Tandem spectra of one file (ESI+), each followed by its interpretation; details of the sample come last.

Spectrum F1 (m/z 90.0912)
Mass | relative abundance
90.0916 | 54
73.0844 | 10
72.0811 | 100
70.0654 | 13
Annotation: [M+H]+ of C4H11NO; best candidate, uncertain: Dimethylethanolamine, CN(C)CCO. Likely class: Organonitrogen compounds. The spectrum may be mixed. Retention 1288 s. Energy setting: 53.
Annotated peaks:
m/z 90.0916 C4H12NO+ (precursor)
m/z 72.0811 C4H10N+ (loss of H2O)
Chance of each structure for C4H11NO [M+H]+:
Dimethylethanolamine, CN(C)CCO, p=0.67
3-aminobutan-2-ol, CC(N)C(C)O, p=0.04
not listed, p=0.29

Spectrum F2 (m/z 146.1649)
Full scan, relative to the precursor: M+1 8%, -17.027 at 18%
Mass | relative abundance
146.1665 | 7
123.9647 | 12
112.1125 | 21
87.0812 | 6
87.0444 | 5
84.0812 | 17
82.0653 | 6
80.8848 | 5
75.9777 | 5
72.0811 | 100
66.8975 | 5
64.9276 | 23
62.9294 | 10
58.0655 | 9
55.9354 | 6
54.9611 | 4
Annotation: Likely formula C7H19N3 ([M+H]+, ion C7H20N3+). Likely class: Organonitrogen compounds. This scan alone may not settle the call. Retention 1288 s. Energy setting: 53.
Annotated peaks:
m/z 146.1665 C7H20N3+ (precursor)
m/z 72.0811 C4H10N+ (loss of C3H10N2)
m/z 58.0655 C3H8N+ (loss of C4H12N2)
Chance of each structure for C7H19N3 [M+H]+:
spermidine, NCCCCNCCCN, p=0.43
N'-(1-aminopropan-2-yl)butane-1,4-diamine, CC(CN)NCCCCN, p=0.03
not listed, p=0.54

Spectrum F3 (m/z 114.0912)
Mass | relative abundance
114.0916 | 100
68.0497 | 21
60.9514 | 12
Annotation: Likely formula C6H11NO ([M+H]+, ion C6H12NO+). This scan alone may not settle the call. The spectrum may be mixed. Retention 1289 s. Energy setting: 53.
Annotated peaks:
m/z 114.0916 C6H12NO+ (precursor)
m/z 68.0497 C4H6N+ (loss of C2H6O)
Chance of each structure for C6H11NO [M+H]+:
Caprolactam, OC1=NCCCCC1, p=0.31
Cyclohexanone oxime, ON=C1CCCCC1, p=0.04
N-(2,2-dimethylcyclobutylidene)hydroxylamine, CC1(C)CCC1=NO, p=0.03
not listed, p=0.62

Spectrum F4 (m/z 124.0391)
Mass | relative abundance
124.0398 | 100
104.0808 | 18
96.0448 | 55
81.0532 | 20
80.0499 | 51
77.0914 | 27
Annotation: Likely formula C6H5NO2 ([M+H]+, ion C6H6NO2+). Likely class: Pyridines and derivatives. The spectrum may be mixed. Retention 1289 s. Energy setting: 53.
Annotated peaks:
m/z 124.0398 C6H6NO2+ (precursor)
m/z 96.0448 C5H6NO+ (loss of CO)
m/z 80.0499 C5H6N+ (loss of CO2)
Chance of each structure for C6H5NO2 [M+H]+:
nicotinic acid, O=C(O)c1cccnc1, p=0.48
Isonicotinic acid, O=C(O)c1ccncc1, p=0.25
not listed, p=0.27

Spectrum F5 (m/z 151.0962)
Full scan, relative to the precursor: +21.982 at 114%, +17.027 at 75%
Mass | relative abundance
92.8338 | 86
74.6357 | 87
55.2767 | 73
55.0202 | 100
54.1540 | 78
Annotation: Best ion formula, uncertain: C6H15O4+. This scan alone may not settle the call. Much of the strong signal is not assigned to this ion. Retention 1289 s. Energy setting: 53.

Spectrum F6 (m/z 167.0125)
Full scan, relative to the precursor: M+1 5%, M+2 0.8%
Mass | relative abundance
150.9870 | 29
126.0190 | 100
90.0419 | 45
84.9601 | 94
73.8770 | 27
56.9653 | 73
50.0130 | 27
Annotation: Reads as inorganic or metal-containing ion. This scan alone may not settle the call. Retention 1292 s. Energy setting: 53.

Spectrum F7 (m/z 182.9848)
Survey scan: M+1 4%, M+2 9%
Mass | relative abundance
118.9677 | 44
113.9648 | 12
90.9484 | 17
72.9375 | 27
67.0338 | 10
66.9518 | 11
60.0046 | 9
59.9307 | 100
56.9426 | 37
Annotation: Reads as inorganic or metal-containing ion. Retention 1292 s. Energy setting: 53.

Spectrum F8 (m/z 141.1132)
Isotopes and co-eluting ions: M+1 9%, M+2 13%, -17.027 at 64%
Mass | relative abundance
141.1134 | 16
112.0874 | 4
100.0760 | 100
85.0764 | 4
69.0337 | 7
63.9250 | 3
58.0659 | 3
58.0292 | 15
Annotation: The ion is C6H13N4+. Much of the strong signal is not assigned to this ion. Retention 1292 s. Energy setting: 53.

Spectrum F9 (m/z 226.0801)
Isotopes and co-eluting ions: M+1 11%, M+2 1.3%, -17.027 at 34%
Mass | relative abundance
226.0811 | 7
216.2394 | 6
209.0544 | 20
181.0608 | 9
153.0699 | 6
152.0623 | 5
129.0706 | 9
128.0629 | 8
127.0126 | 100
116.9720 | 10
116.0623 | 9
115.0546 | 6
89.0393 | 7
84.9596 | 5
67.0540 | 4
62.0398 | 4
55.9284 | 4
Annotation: The ion is C12H15ClNO+. The selected precursor is its M+2 isotope peak. Retention 1295 s. Energy setting: 53.

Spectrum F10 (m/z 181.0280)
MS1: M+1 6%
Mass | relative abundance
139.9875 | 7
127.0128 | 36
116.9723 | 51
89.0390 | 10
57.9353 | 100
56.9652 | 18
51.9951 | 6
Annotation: Reads as inorganic or metal-containing ion. Retention 1295 s. Energy setting: 53.

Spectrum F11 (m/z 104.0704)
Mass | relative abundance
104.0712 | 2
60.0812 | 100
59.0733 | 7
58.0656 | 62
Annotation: Likely formula C4H9NO2 ([M+H]+, ion C4H10NO2+). The spectrum may be mixed. Retention 1295 s. Energy setting: 53.
Annotated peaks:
m/z 104.0712 C4H10NO2+ (precursor)
m/z 60.0812 C3H10N+ (loss of CO2)
m/z 58.0656 C3H8N+ (loss of CH2O2)

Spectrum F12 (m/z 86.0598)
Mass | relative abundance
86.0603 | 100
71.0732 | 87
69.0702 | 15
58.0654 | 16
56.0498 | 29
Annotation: Likely formula C4H7NO ([M+H]+, ion C4H8NO+). The spectrum may be mixed. Retention 1295 s. Energy setting: 53.

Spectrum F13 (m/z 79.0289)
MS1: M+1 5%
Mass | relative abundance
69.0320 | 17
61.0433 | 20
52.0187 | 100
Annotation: Likely formula C4H2N2 ([M+H]+, ion C4H3N2+). Retention 1296 s. Energy setting: 53.
Annotated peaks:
m/z 52.0187 C3H2N+ (loss of HCN)
Chance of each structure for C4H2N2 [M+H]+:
fumaronitrile, N#CC=CC#N, p=0.13
2,6-diazabicyclo[2.2.0]hexa-1(6),2,4-triene, c1nc2ncc1-2, p=0.04
not listed, p=0.83

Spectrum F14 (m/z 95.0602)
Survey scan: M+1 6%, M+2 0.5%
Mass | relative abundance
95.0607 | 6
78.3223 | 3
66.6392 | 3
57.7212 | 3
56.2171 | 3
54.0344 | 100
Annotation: The ion is C5H7N2+. This scan alone may not settle the call. Retention 1298 s. Energy setting: 53.
Annotated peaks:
m/z 95.0607 C5H7N2+ (precursor)
m/z 54.0344 C3H4N+ (loss of C2H3N)

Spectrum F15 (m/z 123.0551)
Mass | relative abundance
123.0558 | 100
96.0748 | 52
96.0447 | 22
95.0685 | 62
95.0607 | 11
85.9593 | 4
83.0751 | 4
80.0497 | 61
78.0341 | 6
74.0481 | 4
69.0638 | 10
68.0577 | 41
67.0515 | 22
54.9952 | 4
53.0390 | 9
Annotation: The ion is C6H7N2O+. The spectrum may be mixed. Retention 1298 s. Energy setting: 53.

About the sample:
Organism: Rattus norvegicus
MS platform: Thermo Q Exactive Orbitrap
Preparation in this study: Serum (100 µL) extracted with cold methanol/acetone/acetonitrile (1:1:1), dried, reconstituted in methanol/acetonitrile; ZIC-HILIC LC-HRMS on Q Exactive Orbitrap, data-dependent MS2, Compound Discoverer.
This injection: health: control (group housed); material: serum; treatment: fluoxetine; dose: 15 mg/kg/day; time: 3 weeks treatment
Data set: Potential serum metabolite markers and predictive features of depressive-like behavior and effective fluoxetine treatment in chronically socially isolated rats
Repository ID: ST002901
